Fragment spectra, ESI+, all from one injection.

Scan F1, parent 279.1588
57.071   52 C4H9+; 87.045   18; 97.065   17; 98.069   13; 101.060   18; 115.076   18; 116.079   15; 149.023   999 C8H5O3+ (C8H18O lost); 167.034   13
Call: C16H23O4+; most likely C16H22O4 as [M+H]+. No structure assigned. Class: Benzene and substituted derivatives. Confidence 0.99. Elutes at 423 s. Collision energy 30.
Possible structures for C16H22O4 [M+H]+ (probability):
- Dibutyl phthalate, CCCCOC(=O)c1ccccc1C(=O)OCCCC, p=0.30
- Diisobutyl phthalate, CC(C)COC(=O)c1ccccc1C(=O)OCC(C)C, p=0.11
- other, p=0.59

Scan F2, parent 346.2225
57.071   24; 60.082   272; 68.899   37; 69.071   22; 74.097   570; 85.102   90 C6H13+; 88.113   183; 95.086   17; 97.065   53 C6H9O+; 99.045   64 C5H7O2+; 101.060   38; 102.128   999; 109.065   16; 111.081   19; 113.060   75 C6H9O2+; 115.076   16; 123.081   36; 169.086   24
Call: Tentative composition C17H32NO6+. Confidence 0.89. The spectrum may be mixed. Elutes at 421 s. Collision energy 30.

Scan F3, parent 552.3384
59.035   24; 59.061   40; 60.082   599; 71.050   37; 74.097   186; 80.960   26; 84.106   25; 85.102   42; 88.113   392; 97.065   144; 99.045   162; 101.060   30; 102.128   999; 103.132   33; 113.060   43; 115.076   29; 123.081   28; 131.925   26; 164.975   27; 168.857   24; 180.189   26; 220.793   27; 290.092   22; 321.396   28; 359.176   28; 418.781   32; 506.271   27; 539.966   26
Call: Formula candidates: C26H50NO11+, score 0.83. Assuming C26H50NO11+: assigned ions: 113.060 C6H9O2+, 99.045 C5H7O2+, 97.065 C6H9O+, 85.102 C6H13+. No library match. Elutes at 421 s. Collision energy 30.

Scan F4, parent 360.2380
57.071   14; 59.061   16; 60.082   933 C3H10N+; 71.086   29; 74.097   461 C4H12N+; 81.070   13; 85.029   15; 85.102   92 C6H13+; 88.113   986 C5H14N+; 95.086   16; 97.065   70 C6H9O+; 99.045   84 C5H7O2+; 101.060   31; 102.128   999 C6H16N+; 109.065   37; 109.102   13; 111.044   12; 113.060   16; 115.076   25; 123.081   64 C8H11O+; 127.076   11; 137.096   34; 139.075   13; 141.091   14; 157.086   14; 163.075   35; 165.090   11; 183.102   11
Call: Tentative composition C18H34NO6+. The call may need more than this one scan. Confidence 0.79. Elutes at 451 s. Collision energy 30.

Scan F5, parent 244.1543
60.082   146; 74.097   296; 95.086   138 C7H11+ (C5H11NO4 lost); 97.065   74 C6H9O+ (C6H13NO3 lost); 99.044   134 C5H7O2+ (C7H15NO2 lost); 107.967   91; 109.065   197 C7H9O+ (C5H13NO3 lost); 109.102   84 C8H13+ (C4H9NO4 lost); 111.044   82 C6H7O2+ (C6H15NO2 lost); 111.081   69 C7H11O+ (C5H11NO3 lost); 113.060   80 C6H9O2+ (C6H13NO2 lost); 121.101   395 C9H13+ (C3H9NO4 lost); 123.081   484 C8H11O+ (C4H11NO3 lost); 123.117   75 C9H15+ (C3H7NO4 lost); 139.112   148 C9H15O+ (C3H7NO3 lost); 149.096   294 C10H13O+ (C2H9NO3 lost); 163.112   67 C11H15O+ (CH7NO3 lost); 167.107   816 C10H15O2+ (C2H7NO2 lost); 168.174   74; 169.086   603 C9H13O3+ (C3H9NO lost); 181.122   127 C11H17O2+ (CH5NO2 lost); 191.107   123 C12H15O2+ (2 H2O + NH3 lost); 191.179   67; 198.185   133; 209.117   188 C12H17O3+ (H2O + NH3 lost); 216.196   86; 226.180   203; 226.217   999
Call: Composition C12H22NO4+; not identified further. Confidence 1.00. The spectrum may be mixed. Elutes at 428 s. Collision energy 30.

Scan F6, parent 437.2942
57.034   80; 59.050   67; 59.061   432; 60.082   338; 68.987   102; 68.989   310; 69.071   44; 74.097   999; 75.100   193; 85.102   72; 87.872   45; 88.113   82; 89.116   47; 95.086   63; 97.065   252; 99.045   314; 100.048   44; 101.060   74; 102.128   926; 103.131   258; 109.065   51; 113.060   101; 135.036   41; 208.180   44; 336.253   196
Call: By mass alone: 113.060 C6H9O2+, 109.065 C7H9O+, 102.128 C6H16N+, 101.060 C5H9O2+, 99.045 C5H7O2+, 97.065 C6H9O+, 95.086 C7H11+, 88.113 C5H14N+, 85.102 C6H13+, 74.097 C4H12N+, 60.082 C3H10N+, 59.061 C2H7N2+, 59.050 C3H7O+, 57.034 C3H5O+. No confident formula. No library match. The spectrum may be mixed. Elutes at 434 s. Collision energy 30.

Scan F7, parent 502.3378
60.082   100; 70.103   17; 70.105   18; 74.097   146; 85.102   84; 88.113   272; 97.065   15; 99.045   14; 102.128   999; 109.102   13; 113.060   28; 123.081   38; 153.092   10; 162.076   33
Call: Formula candidates: C26H48NO8+, score 0.87. Assuming C26H48NO8+: fragments: 102.128 C6H16N+, 88.113 C5H14N+, 85.102 C6H13+, 74.097 C4H12N+, 60.082 C3H10N+. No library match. Elutes at 451 s. Collision energy 30.

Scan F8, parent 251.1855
57.034   80 C3H5O+ (C9H22O4 lost); 59.050   999 C3H7O+ (C9H20O4 lost); 70.097   28; 81.071   12; 93.070   11; 95.086   15; 97.065   13; 98.985   126; 99.081   11; 102.128   13; 107.086   12; 109.101   14; 111.044   34; 113.060   12; 117.091   107 C6H13O2+ (C6H14O3 lost); 121.101   12; 123.081   63 C8H11O+ (C4H16O4 lost); 125.060   11; 147.117   12; 149.024   15; 149.096   13; 163.112   24; 165.091   15; 167.107   42 C10H15O2+ (C2H12O3 lost); 191.106   14; 209.118   15; 233.117   25; 241.987   29
Call: [M+H]+ of C12H26O5; a weak lead is Tetrapropylene glycol, CC(O)COC(C)COC(C)COC(C)CO or something close to it. Class: Organooxygen compounds. Confidence 0.51. Elutes at 417 s. Collision energy 30.
Possible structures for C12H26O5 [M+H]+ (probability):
- Tetrapropylene glycol, CC(O)COC(C)COC(C)COC(C)CO, p=0.32
- CC(O)COCC(C)OC(C)COCC(C)O, p=0.07
- 1-[2-[2-(2-hydroxypropoxy)propoxy]propoxy]propan-2-ol, CC(O)COCC(C)OCC(C)OCC(C)O, p=0.06
- 3-[3-[3-(3-hydroxypropoxy)propoxy]propoxy]propan-1-ol, OCCCOCCCOCCCOCCCO, p=0.04
- other, p=0.51

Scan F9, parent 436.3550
55.055   17; 57.034   18; 57.071   27 C4H9+; 59.050   17; 60.082   325 C3H10N+; 68.980   27; 71.050   15; 71.074   18; 71.086   16; 73.065   14; 74.097   319 C4H12N+; 85.102   42 C6H13+; 86.097   618 C5H12N+; 88.113   74 C5H14N+; 95.086   18; 97.065   75 C6H9O+; 98.985   21; 99.045   96; 101.060   22; 102.128   375 C6H16N+; 111.081   17; 113.060   46; 115.076   20; 123.081   20; 125.000   658 C2H6O4P+; 157.086   13; 184.073   477 C5H15NO4P+; 436.355   999 precursor
Call: C23H51NO4P+; most likely C23H50NO4P as [M+H]+. No structure assigned. Class: Organonitrogen compounds. Confidence 0.83. The spectrum may be mixed. Elutes at 449 s. Collision energy 30.
Possible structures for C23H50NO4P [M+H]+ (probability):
- 2-[hydroxy(octadecoxy)phosphoryl]oxyethyl-trimethylazanium, CCCCCCCCCCCCCCCCCCOP(=O)([O-])OCC[N+](C)(C)C, p=0.49
- other, p=0.51

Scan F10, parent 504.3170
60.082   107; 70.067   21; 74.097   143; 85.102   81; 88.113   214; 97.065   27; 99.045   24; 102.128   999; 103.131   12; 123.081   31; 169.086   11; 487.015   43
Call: By mass alone: 102.128 C6H16N+, 88.113 C5H14N+, 85.102 C6H13+, 74.097 C4H12N+, 60.082 C3H10N+. Formula candidates: C25H46NO9+, score 0.86. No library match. The spectrum may be mixed. Elutes at 434 s. Collision energy 30.

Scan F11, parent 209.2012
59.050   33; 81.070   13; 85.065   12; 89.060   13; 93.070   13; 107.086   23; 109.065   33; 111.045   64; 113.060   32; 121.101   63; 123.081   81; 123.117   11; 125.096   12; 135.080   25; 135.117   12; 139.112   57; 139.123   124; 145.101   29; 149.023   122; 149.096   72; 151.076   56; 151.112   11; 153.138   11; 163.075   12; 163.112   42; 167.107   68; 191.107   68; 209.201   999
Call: Tentative composition C13H25N2+. The call may need more than this one scan. Elutes at 452 s. Collision energy 30.

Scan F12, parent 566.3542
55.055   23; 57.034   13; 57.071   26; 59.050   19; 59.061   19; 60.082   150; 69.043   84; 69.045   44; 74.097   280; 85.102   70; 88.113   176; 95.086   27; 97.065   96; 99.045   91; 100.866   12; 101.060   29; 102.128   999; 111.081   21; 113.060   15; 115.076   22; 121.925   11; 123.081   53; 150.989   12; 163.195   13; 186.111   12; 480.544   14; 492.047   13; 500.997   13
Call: By mass alone: 123.081 C8H11O+, 102.128 C6H16N+, 99.045 C5H7O2+, 97.065 C6H9O+, 88.113 C5H14N+, 85.102 C6H13+, 74.097 C4H12N+, 60.082 C3H10N+. No confident formula. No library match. Elutes at 442 s. Collision energy 30.

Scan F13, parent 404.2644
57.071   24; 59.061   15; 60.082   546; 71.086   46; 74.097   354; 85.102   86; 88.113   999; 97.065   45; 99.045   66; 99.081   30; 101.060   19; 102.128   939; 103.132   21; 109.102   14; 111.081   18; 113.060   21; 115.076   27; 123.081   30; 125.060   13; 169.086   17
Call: Formula candidates: C20H38NO7+, score 0.88. Assuming C20H38NO7+: fragments: 99.045 C5H7O2+, 97.065 C6H9O+, 85.102 C6H13+, 71.086 C5H11+. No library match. Elutes at 448 s. Collision energy 30.

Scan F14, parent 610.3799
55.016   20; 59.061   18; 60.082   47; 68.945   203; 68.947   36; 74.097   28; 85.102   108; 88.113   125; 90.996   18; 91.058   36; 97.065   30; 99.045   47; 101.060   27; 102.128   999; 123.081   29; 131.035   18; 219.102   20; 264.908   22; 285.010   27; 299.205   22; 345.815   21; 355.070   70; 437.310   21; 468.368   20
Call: Formula candidates: C29H56NO12+, score 0.68. Assuming C29H56NO12+: assigned ions: 99.045 C5H7O2+, 85.102 C6H13+. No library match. Elutes at 438 s. Collision energy 30.

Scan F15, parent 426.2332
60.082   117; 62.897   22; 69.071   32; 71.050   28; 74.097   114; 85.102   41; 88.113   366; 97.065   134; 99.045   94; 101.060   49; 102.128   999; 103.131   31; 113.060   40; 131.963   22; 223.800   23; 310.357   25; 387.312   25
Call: Neutral losses: C12H20O10 to 102.128. Formula candidates: C18H36NO10+, score 0.83. Assuming C18H36NO10+: assigned ions: 113.060 C6H9O2+, 101.060 C5H9O2+, 99.045 C5H7O2+, 97.065 C6H9O+, 85.102 C6H13+. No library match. Elutes at 442 s. Collision energy 30.

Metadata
Sample origin: Homo sapiens
Mass spectrometer: Thermo Q Exactive Orbitrap
Study design: Untargeted lipidomics of MiaPaCa-2 pancreatic cancer cells compared between control and cystine limitation stress adapted (CLSA) cells. The study asks how chronic cystine limitation reprograms lipid metabolism.
Run details: material: pancreatic cancer cells; extract: methanol/MTBE/water lipid extraction (upper MTBE phase); strain: MiaPaCa-2; chromatography: Reversed phase; Cadenza CD-C18 HPLC column (3.0 μm) 2.0 mm i.d. x 150 mm length (Imtakt, CD025)
Title: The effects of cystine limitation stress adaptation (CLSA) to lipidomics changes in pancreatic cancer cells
